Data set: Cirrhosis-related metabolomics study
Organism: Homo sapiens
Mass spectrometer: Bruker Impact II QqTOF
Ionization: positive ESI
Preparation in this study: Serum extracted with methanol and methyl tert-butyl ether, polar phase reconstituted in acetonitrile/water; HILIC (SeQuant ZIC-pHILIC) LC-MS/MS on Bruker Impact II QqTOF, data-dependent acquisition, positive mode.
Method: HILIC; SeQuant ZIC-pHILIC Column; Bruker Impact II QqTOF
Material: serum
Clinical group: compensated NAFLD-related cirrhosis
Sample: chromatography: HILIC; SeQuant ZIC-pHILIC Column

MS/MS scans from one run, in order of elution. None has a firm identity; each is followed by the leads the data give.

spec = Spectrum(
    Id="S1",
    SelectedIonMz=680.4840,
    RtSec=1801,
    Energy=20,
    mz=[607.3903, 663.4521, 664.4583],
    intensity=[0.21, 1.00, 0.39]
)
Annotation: Tentatively Tris(2,4-di-tert-butylphenyl)phosphate, CC(C)(C)c1ccc(OP(=O)(Oc2ccc(C(C)(C)C)cc2C(C)(C)C)Oc2ccc(C(C)(C)C)cc2C(C)(C)C)c(C(C)(C)C)c1 (C42H63O4P, [M+NH4]+). Estimated probability 0.51.
Assigned peaks: 607.3903 C38H56O4P+ (loss of C4H11N) | 663.4521 C42H64O4P+ (loss of NH3)
Possible structures for C42H63O4P [M+NH4]+ (probability): Tris(2,4-di-tert-butylphenyl)phosphate, CC(C)(C)c1ccc(OP(=O)(Oc2ccc(C(C)(C)C)cc2C(C)(C)C)Oc2ccc(C(C)(C)C)cc2C(C)(C)C)c(C(C)(C)C)c1, p=0.51 | other, p=0.49

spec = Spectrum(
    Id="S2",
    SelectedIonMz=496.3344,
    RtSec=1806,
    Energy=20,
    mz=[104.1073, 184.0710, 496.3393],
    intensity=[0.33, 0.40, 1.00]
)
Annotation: Composition C24H51NO7P+; not identified further. Estimated probability 1.00.
Assigned peaks: 104.1073 C5H14NO+ | 496.3393 C24H51NO7P+ precursor

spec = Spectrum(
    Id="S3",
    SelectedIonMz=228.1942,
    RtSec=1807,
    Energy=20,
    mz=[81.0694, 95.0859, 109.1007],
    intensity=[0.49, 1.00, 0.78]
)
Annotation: Composition C13H26NO2+; not identified further. Estimated probability 1.00.
Assigned peaks: 81.0694 C6H9+ (loss of C7H17NO2) | 95.0859 C7H11+ (loss of C6H15NO2) | 109.1007 C8H13+ (loss of C5H13NO2)

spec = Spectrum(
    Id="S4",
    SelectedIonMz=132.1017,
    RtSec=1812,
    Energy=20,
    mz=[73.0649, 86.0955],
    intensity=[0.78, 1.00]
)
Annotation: C6H14NO2+; most likely C6H13NO2 as [M+H]+. No structure assigned. Estimated probability 0.76.
Assigned peaks: 73.0649 C4H9O+ (loss of C2H5NO) | 86.0955 C5H12N+ (loss of CH2O2)

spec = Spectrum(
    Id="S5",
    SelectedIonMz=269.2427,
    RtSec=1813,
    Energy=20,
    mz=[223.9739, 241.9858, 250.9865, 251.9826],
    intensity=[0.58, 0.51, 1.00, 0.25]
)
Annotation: Likely inorganic or metal-containing ion. A better scan would help confirm this. Estimated probability 0.77.

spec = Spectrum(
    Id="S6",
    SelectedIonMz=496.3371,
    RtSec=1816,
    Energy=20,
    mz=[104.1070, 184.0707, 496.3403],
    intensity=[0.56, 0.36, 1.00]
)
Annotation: Composition C24H51NO7P+; not identified further. Estimated probability 1.00.
Assigned peaks: 104.1070 C5H14NO+ | 496.3403 C24H51NO7P+ precursor

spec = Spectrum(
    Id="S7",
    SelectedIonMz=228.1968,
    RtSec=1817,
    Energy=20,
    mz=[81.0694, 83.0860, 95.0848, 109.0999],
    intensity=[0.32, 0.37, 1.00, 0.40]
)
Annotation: Composition C13H26NO2+; not identified further. A better scan would help confirm this. Estimated probability 0.97.
Assigned peaks: 81.0694 C6H9+ (loss of C7H17NO2) | 83.0860 C6H11+ (loss of C7H15NO2) | 95.0848 C7H11+ (loss of C6H15NO2) | 109.0999 C8H13+ (loss of C5H13NO2)

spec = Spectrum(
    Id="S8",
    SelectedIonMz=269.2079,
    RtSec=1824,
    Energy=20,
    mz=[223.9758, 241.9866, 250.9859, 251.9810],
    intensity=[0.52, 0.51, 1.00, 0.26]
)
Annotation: Likely inorganic or metal-containing ion. A better scan would help confirm this. Estimated probability 0.78.

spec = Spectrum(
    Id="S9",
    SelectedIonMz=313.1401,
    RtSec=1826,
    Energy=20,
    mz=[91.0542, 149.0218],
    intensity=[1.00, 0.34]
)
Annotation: Tentatively Benzyl butyl phthalate, CCCCOC(=O)c1ccccc1C(=O)OCc1ccccc1 or a related isomer (C19H20O4, [M+H]+). Estimated probability 0.55.
Assigned peaks: 91.0542 C7H7+ | 149.0218 C8H5O3+ (loss of C11H16O)
Possible structures for C19H20O4 [M+H]+ (probability): Benzyl butyl phthalate, CCCCOC(=O)c1ccccc1C(=O)OCc1ccccc1, p=0.55 | other, p=0.45

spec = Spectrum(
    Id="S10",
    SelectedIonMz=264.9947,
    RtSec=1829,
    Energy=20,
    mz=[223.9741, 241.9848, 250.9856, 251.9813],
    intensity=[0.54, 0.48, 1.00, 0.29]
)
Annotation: Likely inorganic or metal-containing ion. Estimated probability 0.80.

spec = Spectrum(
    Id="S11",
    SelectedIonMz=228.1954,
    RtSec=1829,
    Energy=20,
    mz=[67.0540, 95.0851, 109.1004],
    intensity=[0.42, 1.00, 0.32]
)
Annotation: Composition C13H26NO2+; not identified further. A better scan would help confirm this. Estimated probability 0.98.
Assigned peaks: 67.0540 C5H7+ (loss of C8H19NO2) | 95.0851 C7H11+ (loss of C6H15NO2) | 109.1004 C8H13+ (loss of C5H13NO2)

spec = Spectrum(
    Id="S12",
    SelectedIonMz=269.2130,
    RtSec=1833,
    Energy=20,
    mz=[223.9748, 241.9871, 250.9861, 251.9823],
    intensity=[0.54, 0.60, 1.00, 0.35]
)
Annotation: Likely inorganic or metal-containing ion. Estimated probability 0.80.

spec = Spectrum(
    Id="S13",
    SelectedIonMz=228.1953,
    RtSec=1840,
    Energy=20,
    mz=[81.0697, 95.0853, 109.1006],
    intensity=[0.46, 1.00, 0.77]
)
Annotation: Composition C13H26NO2+; not identified further. Estimated probability 1.00.
Assigned peaks: 81.0697 C6H9+ (loss of C7H17NO2) | 95.0853 C7H11+ (loss of C6H15NO2) | 109.1006 C8H13+ (loss of C5H13NO2)

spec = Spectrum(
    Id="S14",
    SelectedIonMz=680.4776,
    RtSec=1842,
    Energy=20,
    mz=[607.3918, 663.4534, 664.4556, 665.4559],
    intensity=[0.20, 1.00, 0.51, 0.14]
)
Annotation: Tentative composition C42H67NO4P+. The call may need more than this one scan. Estimated probability 0.58.
Assigned peaks: 607.3918 C38H56O4P+ (loss of C4H11N) | 663.4534 C42H64O4P+ (loss of NH3) | 664.4556 C41H63NO4P+ (loss of CH4)

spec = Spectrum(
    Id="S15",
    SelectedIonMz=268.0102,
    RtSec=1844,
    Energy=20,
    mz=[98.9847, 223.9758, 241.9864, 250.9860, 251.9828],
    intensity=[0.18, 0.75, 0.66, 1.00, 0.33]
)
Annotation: Likely inorganic or metal-containing ion. Estimated probability 0.80.

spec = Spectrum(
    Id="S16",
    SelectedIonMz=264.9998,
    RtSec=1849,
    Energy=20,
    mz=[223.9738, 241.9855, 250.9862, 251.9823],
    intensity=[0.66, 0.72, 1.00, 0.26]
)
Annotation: Likely inorganic or metal-containing ion. Estimated probability 0.80.

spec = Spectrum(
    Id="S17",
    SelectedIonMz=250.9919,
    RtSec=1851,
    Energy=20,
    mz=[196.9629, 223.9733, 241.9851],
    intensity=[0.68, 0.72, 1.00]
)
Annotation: Likely inorganic or metal-containing ion. A better scan would help confirm this. Estimated probability 0.59.

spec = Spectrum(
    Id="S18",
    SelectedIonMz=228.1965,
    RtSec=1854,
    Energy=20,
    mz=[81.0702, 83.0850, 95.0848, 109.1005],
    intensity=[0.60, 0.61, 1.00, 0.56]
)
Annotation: Composition C13H26NO2+; not identified further. A better scan would help confirm this. Estimated probability 0.98.
Assigned peaks: 81.0702 C6H9+ (loss of C7H17NO2) | 83.0850 C6H11+ (loss of C7H15NO2) | 95.0848 C7H11+ (loss of C6H15NO2) | 109.1005 C8H13+ (loss of C5H13NO2)

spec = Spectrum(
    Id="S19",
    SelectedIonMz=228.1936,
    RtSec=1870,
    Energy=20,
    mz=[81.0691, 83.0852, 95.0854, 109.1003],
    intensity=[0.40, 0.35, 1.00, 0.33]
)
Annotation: Composition C13H26NO2+; not identified further. A better scan would help confirm this. Estimated probability 0.98.
Assigned peaks: 81.0691 C6H9+ (loss of C7H17NO2) | 83.0852 C6H11+ (loss of C7H15NO2) | 95.0854 C7H11+ (loss of C6H15NO2) | 109.1003 C8H13+ (loss of C5H13NO2)

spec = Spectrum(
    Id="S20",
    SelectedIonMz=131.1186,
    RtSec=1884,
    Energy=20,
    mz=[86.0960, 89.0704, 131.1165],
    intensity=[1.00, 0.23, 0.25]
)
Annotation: C6H15N2O+; most likely C6H14N2O as [M+H]+. No structure assigned. A better scan would help confirm this. Estimated probability 0.81.
Assigned peaks: 86.0960 C5H12N+ (loss of CH3NO) | 89.0704 C3H9N2O+ (loss of C3H6) | 131.1165 C6H15N2O+ precursor
Possible structures for C6H14N2O [M+H]+ (probability): 2-(ethylamino)butanamide, CCNC(CC)C(N)=O, p=0.07 | 2-[ethyl(methyl)amino]propanamide, CCN(C)C(C)C(N)=O, p=0.06 | isoleucinamide, CCC(C)C(N)C(N)=O, p=0.06 | CC(C)CC(N)C(N)=O, p=0.04 | other, p=0.77

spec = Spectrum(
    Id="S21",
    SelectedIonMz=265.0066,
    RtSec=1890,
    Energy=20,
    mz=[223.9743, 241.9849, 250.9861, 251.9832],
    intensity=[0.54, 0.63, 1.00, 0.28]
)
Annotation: Likely inorganic or metal-containing ion. Estimated probability 0.80.

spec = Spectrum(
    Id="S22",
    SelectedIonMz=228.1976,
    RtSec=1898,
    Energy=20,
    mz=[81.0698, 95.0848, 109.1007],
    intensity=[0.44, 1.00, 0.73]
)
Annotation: Composition C13H26NO2+; not identified further. A better scan would help confirm this. Estimated probability 0.98.
Assigned peaks: 81.0698 C6H9+ (loss of C7H17NO2) | 95.0848 C7H11+ (loss of C6H15NO2) | 109.1007 C8H13+ (loss of C5H13NO2)

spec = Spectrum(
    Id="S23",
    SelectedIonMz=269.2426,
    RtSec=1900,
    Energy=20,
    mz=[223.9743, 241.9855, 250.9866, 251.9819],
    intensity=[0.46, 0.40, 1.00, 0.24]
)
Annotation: Likely inorganic or metal-containing ion. A better scan would help confirm this. Estimated probability 0.78.

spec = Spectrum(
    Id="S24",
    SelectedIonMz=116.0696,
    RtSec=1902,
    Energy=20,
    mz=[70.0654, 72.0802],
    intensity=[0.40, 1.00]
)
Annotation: C5H10NO2+; most likely C5H9NO2 as [M+H]+. No structure assigned. Estimated probability 0.95.
Assigned peaks: 70.0654 C4H8N+ (loss of CH2O2) | 72.0802 C4H10N+ (loss of CO2)
Possible structures for C5H9NO2 [M+H]+ (probability): Proline, O=C(O)C1CCCN1, p=0.14 | 3,5-dimethyl-1,3-oxazolidin-2-one, CC1CN(C)C(=O)O1, p=0.05 | other, p=0.81

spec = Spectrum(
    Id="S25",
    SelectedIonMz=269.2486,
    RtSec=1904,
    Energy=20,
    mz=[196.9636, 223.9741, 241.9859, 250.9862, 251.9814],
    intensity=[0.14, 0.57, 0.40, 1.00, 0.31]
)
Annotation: Likely inorganic or metal-containing ion. Estimated probability 0.80.

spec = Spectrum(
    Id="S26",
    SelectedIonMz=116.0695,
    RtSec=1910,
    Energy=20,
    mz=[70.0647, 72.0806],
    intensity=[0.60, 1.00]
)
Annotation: C5H10NO2+; most likely C5H9NO2 as [M+H]+. No structure assigned. Estimated probability 0.95.
Assigned peaks: 70.0647 C4H8N+ (loss of CH2O2) | 72.0806 C4H10N+ (loss of CO2)
Possible structures for C5H9NO2 [M+H]+ (probability): Proline, O=C(O)C1CCCN1, p=0.14 | 3,5-dimethyl-1,3-oxazolidin-2-one, CC1CN(C)C(=O)O1, p=0.05 | other, p=0.81

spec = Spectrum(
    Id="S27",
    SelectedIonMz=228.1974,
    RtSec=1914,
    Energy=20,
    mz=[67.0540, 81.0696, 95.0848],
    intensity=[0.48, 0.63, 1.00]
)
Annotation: Composition C13H26NO2+; not identified further. A better scan would help confirm this. Estimated probability 0.97.
Assigned peaks: 67.0540 C5H7+ (loss of C8H19NO2) | 81.0696 C6H9+ (loss of C7H17NO2) | 95.0848 C7H11+ (loss of C6H15NO2)

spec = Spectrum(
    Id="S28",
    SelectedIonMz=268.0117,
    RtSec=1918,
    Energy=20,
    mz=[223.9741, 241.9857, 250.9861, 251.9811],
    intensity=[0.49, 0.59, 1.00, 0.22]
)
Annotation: Likely inorganic or metal-containing ion. Estimated probability 0.80.

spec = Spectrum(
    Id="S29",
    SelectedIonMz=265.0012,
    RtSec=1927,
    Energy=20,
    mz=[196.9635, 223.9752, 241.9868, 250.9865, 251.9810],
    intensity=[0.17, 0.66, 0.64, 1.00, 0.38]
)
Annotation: Likely inorganic or metal-containing ion. Estimated probability 0.80.
